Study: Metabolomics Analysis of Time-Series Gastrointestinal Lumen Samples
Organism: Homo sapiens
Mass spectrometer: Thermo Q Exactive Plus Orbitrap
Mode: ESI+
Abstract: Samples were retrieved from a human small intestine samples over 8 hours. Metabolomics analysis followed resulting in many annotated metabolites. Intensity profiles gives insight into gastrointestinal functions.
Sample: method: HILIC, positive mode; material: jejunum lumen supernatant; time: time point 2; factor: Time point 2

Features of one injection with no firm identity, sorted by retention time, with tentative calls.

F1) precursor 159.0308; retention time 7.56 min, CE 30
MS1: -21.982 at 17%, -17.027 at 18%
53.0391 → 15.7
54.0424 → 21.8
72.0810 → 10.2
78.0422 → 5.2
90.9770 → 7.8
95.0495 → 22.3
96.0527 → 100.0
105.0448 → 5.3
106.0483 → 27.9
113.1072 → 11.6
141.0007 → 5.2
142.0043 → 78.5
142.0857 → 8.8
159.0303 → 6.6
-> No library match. No formula scored well. Losses from the precursor: NH3 to 142.0043. Low-mass fragments fit 95.0495 C6H7O+, 53.0391 C4H5+.

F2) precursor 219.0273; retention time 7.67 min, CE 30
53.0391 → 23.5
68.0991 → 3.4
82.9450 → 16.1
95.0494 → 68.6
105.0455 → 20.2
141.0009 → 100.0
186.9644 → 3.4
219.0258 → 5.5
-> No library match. No formula scored well. Low-mass fragments fit 95.0494 C6H7O+, 53.0391 C4H5+.

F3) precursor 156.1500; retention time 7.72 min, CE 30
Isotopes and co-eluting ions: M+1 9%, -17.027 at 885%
70.0653 → 4.3 (C4H8N+ loss of C4H10N2)
96.0808 → 7.6 (C6H10N+ loss of C2H8N2)
113.1076 → 100.0 (C6H13N2+ loss of C2H5N)
156.1501 → 4.2 (C8H18N3+ (precursor))
-> C8H18N3+; most likely C8H17N3 as [M+H]+. No structure assigned. Confidence 0.88.
Possible structures for C8H17N3 [M+H]+ (probability): 0.10 1-[2-(aziridin-1-yl)ethyl]piperazine, C1CN(CCN2CC2)CCN1 | 0.90 something else

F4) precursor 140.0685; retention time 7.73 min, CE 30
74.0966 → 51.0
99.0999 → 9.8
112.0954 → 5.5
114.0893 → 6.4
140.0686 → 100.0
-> Best ion formula, uncertain: C5H11NNaO2+. Possibly formed in the source. The spectrum may be mixed.

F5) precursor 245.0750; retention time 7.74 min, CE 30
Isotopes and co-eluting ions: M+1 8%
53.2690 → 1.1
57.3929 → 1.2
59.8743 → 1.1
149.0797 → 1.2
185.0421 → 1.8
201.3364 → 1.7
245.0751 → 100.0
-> Best ion formula, uncertain: C7H14N2NaO6+. A better scan would help confirm this.

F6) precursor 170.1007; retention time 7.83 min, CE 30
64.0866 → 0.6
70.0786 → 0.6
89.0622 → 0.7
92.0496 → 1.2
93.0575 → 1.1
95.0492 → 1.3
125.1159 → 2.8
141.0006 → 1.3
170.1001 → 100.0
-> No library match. No formula scored well.

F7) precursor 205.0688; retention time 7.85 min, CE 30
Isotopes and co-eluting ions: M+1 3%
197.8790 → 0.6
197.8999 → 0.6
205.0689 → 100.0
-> Composition C6H14NaO6+; not identified further. This ion alone may not settle the call.

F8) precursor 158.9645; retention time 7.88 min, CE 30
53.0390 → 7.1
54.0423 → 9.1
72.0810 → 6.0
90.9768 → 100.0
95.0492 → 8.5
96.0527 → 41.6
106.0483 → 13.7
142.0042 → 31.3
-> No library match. No formula scored well.

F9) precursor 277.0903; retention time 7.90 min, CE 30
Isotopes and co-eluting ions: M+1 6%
115.0369 → 6.6 (C3H8NaO3+)
185.0425 → 4.8 (C6H10NaO5+ loss of C3H8O3)
277.0902 → 100.0 (C9H18NaO8+ (precursor))
-> C9H18NaO8+; most likely C9H18O8 as [M+Na]+. No structure assigned. Likely class: Glycerolipids. Confidence 1.00.
Possible structures for C9H18O8 [M+Na]+ (probability): 0.43 OCC(O)COC1OC(CO)C(O)C(O)C1O | 0.29 2-(alpha-galactosyl)glycerol, OCC(CO)OC1OC(CO)C(O)C(O)C1O | 0.28 something else

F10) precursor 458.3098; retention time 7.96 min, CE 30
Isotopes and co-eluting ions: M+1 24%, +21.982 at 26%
50.9214 → 2.4
60.0559 → 4.4
70.0654 → 8.0 (C4H8N+)
86.0965 → 4.3 (C5H12N+)
112.0875 → 5.5 (C5H10N3+)
154.0981 → 1.7 (C7H12N3O+)
155.0823 → 3.9 (C7H11N2O2+)
157.1088 → 4.0 (C6H13N4O+)
169.1090 → 6.3 (C7H13N4O+)
197.1044 → 9.6 (C8H13N4O2+)
328.1985 → 6.2 (C14H26N5O4+)
345.2250 → 13.3 (C14H29N6O4+)
441.2835 → 9.6 (C20H37N6O5+ loss of NH3)
458.3098 → 100.0 (C20H40N7O5+ (precursor))
-> C20H40N7O5+; most likely C20H39N7O5 as [M+H]+. No structure assigned. Confidence 0.90.

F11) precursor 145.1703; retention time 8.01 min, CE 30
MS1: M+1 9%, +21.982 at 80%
58.0655 → 72.5 (C3H8N+ loss of C5H13N)
62.9293 → 12.4
72.0808 → 6.0 (C4H10N+ loss of C4H11N)
100.1123 → 99.3 (C6H14N+ loss of C2H7N)
121.9665 → 100.0
145.1702 → 17.5 (C8H21N2+ (precursor))
-> C8H21N2+; most likely C8H20N2 as [M+H]+. No structure assigned. Likely class: Organonitrogen compounds. Confidence 0.99.
Possible structures for C8H20N2 [M+H]+ (probability): 0.12 1-N,1-N,3-N,3-N-tetramethylbutane-1,3-diamine, CC(CCN(C)C)N(C)C | 0.03 1-N,3-N-diethylbutane-1,3-diamine, CCNCCC(C)NCC | 0.85 something else

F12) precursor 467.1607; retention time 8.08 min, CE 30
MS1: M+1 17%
245.0751 → 100.0 (C7H14N2NaO6+)
-> C14H28N4NaO12+; most likely C7H14N2O6 as [2M+Na]+. No structure assigned. Likely class: Organooxygen compounds. This ion alone may not settle the call. Confidence 0.93.

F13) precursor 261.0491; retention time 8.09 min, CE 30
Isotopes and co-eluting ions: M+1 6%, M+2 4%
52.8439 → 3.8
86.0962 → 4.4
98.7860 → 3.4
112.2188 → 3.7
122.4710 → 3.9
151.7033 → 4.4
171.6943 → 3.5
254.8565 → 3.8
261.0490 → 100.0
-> Composition C7H14KN2O6+; not identified further. This ion alone may not settle the call.

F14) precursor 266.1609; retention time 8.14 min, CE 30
104.1072 → 97.4 (C5H14NO+)
266.1606 → 100.0 (C11H24NO6+ (precursor))
-> C11H24NO6+; most likely C11H24NO6 as [M]+. No structure assigned. A better scan would help confirm this. Confidence 0.86.
Possible structures for C11H24NO6 [M]+ (probability): 0.40 C[N+](C)(C)CCOC1OC(CO)C(O)C(O)C1O | 0.19 C[N+](C)(C)CCOCC1OC(O)C(O)C(O)C1O | 0.41 something else

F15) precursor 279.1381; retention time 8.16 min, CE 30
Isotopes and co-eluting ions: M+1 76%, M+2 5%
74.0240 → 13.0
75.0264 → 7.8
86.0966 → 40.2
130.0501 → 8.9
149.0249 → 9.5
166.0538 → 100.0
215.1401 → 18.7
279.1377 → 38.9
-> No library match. No formula scored well. Low-mass fragments fit 130.0501 C5H8NO3+, 86.0966 C5H12N+, 74.0240 C2H4NO2+.

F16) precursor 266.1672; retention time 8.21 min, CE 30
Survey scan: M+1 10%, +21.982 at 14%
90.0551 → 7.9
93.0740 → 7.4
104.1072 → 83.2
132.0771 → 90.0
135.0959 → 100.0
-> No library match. No formula scored well.

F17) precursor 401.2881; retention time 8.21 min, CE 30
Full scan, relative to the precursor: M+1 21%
70.0653 → 6.1 (C4H8N+)
86.0966 → 20.1 (C5H12N+)
112.0869 → 2.2
115.0867 → 2.9 (C5H11N2O+)
156.1140 → 3.4 (C7H14N3O+)
175.1195 → 9.3 (C6H15N4O2+)
185.1034 → 2.0
229.1566 → 3.6
253.1666 → 16.7 (C12H21N4O2+)
270.1930 → 5.8 (C12H24N5O2+)
271.1775 → 13.2 (C12H23N4O3+)
288.2039 → 60.4 (C12H26N5O3+)
401.2881 → 100.0 (C18H37N6O4+ (precursor))
-> [M+H]+ of C18H36N6O4; a weak lead is Ile-Arg-Leu, CCC(C)C(N)C(=O)NC(CCCN=C(N)N)C(=O)NC(CC(C)C)C(=O)O or something close to it. Likely class: Polypeptides. Confidence 0.52.

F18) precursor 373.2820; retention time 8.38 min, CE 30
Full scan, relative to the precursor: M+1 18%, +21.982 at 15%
84.0810 → 16.1 (C5H10N+)
86.0966 → 13.3 (C5H12N+)
129.1026 → 100.0 (C6H13N2O+)
147.1133 → 3.9
169.0612 → 3.3
242.1871 → 16.4 (C12H24N3O2+)
243.1713 → 3.8
260.1981 → 22.0 (C12H26N3O3+)
373.2819 → 23.7 (C18H37N4O4+ (precursor))
-> [M+H]+ of C18H36N4O4; a weak lead is Lys-Ile-Leu, CCC(C)C(NC(=O)C(N)CCCCN)C(=O)NC(CC(C)C)C(=O)O or something close to it. Likely class: Polypeptides. Confidence 0.52.

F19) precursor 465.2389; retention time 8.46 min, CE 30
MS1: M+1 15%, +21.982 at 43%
72.0809 → 10.9 (C4H10N+)
86.0965 → 32.9 (C5H12N+)
166.0536 → 32.9 (C5H12NO3S+)
171.0776 → 4.5 (C7H11N2O3+)
185.1652 → 22.0 (C10H21N2O+)
187.1077 → 3.7
189.0877 → 29.1 (C7H13N2O4+)
213.1595 → 5.9 (C11H21N2O2+)
235.0772 → 4.9
253.0859 → 100.0
352.1545 → 5.4 (C13H26N3O6S+)
465.2395 → 12.0 (C19H37N4O7S+ (precursor))
-> Best ion formula, uncertain: C19H37N4O7S+. Confidence 0.59.
Possible structures for C19H36N4O7S [M+H]+ (probability): 0.19 CCC(C)C(N)C(=O)NC(C(=O)NC(CCS(C)=O)C(=O)NC(CO)C(=O)O)C(C)C (in silico) | 0.81 something else

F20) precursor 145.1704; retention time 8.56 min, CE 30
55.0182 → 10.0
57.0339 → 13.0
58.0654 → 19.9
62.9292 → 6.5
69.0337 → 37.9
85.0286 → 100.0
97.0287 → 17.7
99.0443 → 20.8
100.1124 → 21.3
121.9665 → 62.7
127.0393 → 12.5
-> C8H21N2+; most likely C8H20N2 as [M+H]+. No structure assigned. Some main peaks are unassigned, so the spectrum may be mixed. The spectrum may be mixed.

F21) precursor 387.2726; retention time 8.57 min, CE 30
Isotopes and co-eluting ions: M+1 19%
70.0654 → 5.8 (C4H8N+)
72.0810 → 16.6 (C4H10N+)
115.0867 → 3.9 (C5H11N2O+)
142.0979 → 3.0 (C6H12N3O+)
158.0931 → 2.2
175.1195 → 10.5 (C6H15N4O2+)
185.1037 → 2.6
239.1509 → 15.4 (C11H19N4O2+)
256.1779 → 4.6 (C11H22N5O2+)
257.1617 → 4.0 (C11H21N4O3+)
271.1772 → 7.9 (C12H23N4O3+)
274.1883 → 67.6 (C11H24N5O3+)
288.2044 → 3.0 (C12H26N5O3+ loss of C5H9NO)
387.2724 → 100.0 (C17H35N6O4+ (precursor))
-> C17H35N6O4+; most likely C17H34N6O4 as [M+H]+. No structure assigned. Likely class: Polypeptides. Confidence 0.97.
Possible structures for C17H34N6O4 [M+H]+ (probability): 0.10 Val-Arg-Ile, CCC(C)C(NC(=O)C(CCCN=C(N)N)NC(=O)C(N)C(C)C)C(=O)O | 0.09 Val-Arg-Leu, CC(C)CC(NC(=O)C(CCCN=C(N)N)NC(=O)C(N)C(C)C)C(=O)O | 0.81 something else

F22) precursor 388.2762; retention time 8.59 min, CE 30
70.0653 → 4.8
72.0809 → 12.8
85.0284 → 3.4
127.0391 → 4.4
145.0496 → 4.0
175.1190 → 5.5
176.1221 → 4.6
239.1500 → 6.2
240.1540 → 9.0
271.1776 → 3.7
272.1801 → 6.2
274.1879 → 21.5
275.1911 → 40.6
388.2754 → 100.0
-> Composition C17H35N6O4+; not identified further. Likely class: Polypeptides. The selected precursor is its M+1 isotope peak. Confidence 0.97. The spectrum may be mixed.

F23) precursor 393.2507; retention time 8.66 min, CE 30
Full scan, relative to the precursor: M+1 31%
72.0808 → 7.1 (C4H10N+)
84.0811 → 17.0 (C5H10N+)
129.1026 → 100.0 (C6H13N2O+)
228.1720 → 19.6 (C11H22N3O2+)
294.1817 → 10.2 (C15H24N3O3+ loss of C5H9NO)
304.1848 → 4.5
393.2534 → 14.5 (C20H33N4O4+ (precursor))
-> [M+H]+ of C20H32N4O4; a weak lead is Lys-Val-Phe, CC(C)C(NC(=O)C(N)CCCCN)C(=O)NC(Cc1ccccc1)C(=O)O or something close to it. Likely class: Polypeptides. Confidence 0.64.
Possible structures for C20H32N4O4 [M+H]+ (probability): 0.64 Lys-Val-Phe, CC(C)C(NC(=O)C(N)CCCCN)C(=O)NC(Cc1ccccc1)C(=O)O | 0.36 something else

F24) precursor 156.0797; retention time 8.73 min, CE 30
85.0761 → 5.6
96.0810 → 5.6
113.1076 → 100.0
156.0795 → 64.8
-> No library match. No formula scored well.

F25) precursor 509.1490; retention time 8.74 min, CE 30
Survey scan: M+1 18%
56.5697 → 2.8
56.5732 → 1.5
196.9937 → 2.5 (C4H5O9+)
347.0958 → 36.8 (C12H20NaO10+)
509.1490 → 100.0 (C18H30NaO15+ (precursor))
-> Best ion formula, uncertain: C18H30NaO15+. A better scan would help confirm this. Confidence 0.87.

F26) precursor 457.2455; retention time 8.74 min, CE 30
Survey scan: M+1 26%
84.0810 → 16.0 (C5H10N+)
120.0809 → 11.0 (C8H10N+)
129.1026 → 100.0 (C6H13N2O+)
231.1501 → 3.3
276.1714 → 20.0 (C15H22N3O2+)
310.1769 → 7.0 (C15H24N3O4+)
457.2454 → 12.2 (C24H33N4O5+ (precursor))
-> [M+H]+ of C24H32N4O5; a weak lead is NCCCCC(N)C(=O)NC(Cc1ccccc1)C(=O)NC(Cc1ccc(O)cc1)C(=O)O or something close to it. Confidence 0.59.
Possible structures for C24H32N4O5 [M+H]+ (probability): 0.59 NCCCCC(N)C(=O)NC(Cc1ccccc1)C(=O)NC(Cc1ccc(O)cc1)C(=O)O | 0.04 Lys-Tyr-Phe, NCCCCC(N)C(=O)NC(Cc1ccc(O)cc1)C(=O)NC(Cc1ccccc1)C(=O)O | 0.03 Phe-Lys-Tyr, NCCCCC(NC(=O)C(N)Cc1ccccc1)C(=O)NC(Cc1ccc(O)cc1)C(=O)O | 0.34 something else

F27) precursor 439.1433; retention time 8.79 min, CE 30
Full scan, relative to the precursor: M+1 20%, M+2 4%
115.0367 → 1.5 (C3H8NaO3+)
185.0424 → 3.6 (C6H10NaO5+)
277.0903 → 27.6 (C9H18NaO8+)
347.0949 → 6.3 (C12H20NaO10+ loss of C3H8O3)
439.1430 → 100.0 (C15H28NaO13+ (precursor))
-> C15H28NaO13+; most likely C15H28O13 as [M+Na]+. No structure assigned. Confidence 0.82.
Possible structures for C15H28O13 [M+Na]+ (probability): 0.06 OCC(O)COC1OC(C(O)CO)C(O)C1OC1OC(C(O)CO)C(O)C1O | 0.05 OCC(CO)OC1OC(CO)C(O)C(O)C1OC1OC(CO)C(O)C(O)C1O (in silico) | 0.05 OCC(CO)OC1OC(C(O)CO)C(O)C1OC1OC(C(O)CO)C(O)C1O | 0.03 OCC(O)COC1OC(CO)C(OC2(CO)OC(CO)C(O)C2O)C(O)C1O | 0.03 OCC(O)COC1OC(CO)C(OC2OC(CO)C(O)C(O)C2O)C(O)C1O | 0.78 something else

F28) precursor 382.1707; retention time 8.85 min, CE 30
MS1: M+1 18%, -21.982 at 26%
140.0680 → 1.1
151.0479 → 4.7 (C5H8N2NaO2+)
152.0322 → 4.3 (C5H7NNaO3+)
155.0430 → 9.9 (C4H8N2NaO3+)
169.0584 → 7.9 (C5H10N2NaO3+)
200.1601 → 1.2
208.1061 → 12.5 (C8H15N3NaO2+)
235.1162 → 2.4 (C9H16N4NaO2+)
236.1016 → 3.2 (C9H15N3NaO3+)
254.1118 → 34.7 (C9H17N3NaO4+)
337.1491 → 23.6 (C13H22N4NaO5+ loss of CH3NO)
365.1435 → 10.4 (C14H22N4NaO6+ loss of NH3)
382.1708 → 100.0 (C14H25N5NaO6+ (precursor))
-> Best ion formula, uncertain: C14H25N5NaO6+. Confidence 0.87.

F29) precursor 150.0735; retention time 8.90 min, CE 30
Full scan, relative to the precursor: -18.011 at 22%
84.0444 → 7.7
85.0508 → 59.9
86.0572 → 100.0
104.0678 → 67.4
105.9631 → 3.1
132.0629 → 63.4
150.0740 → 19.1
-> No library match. No formula scored well. Losses from the precursor: H2O to 132.0629, CH2O2 to 104.0678, CH2O2 + H2O to 86.0572.
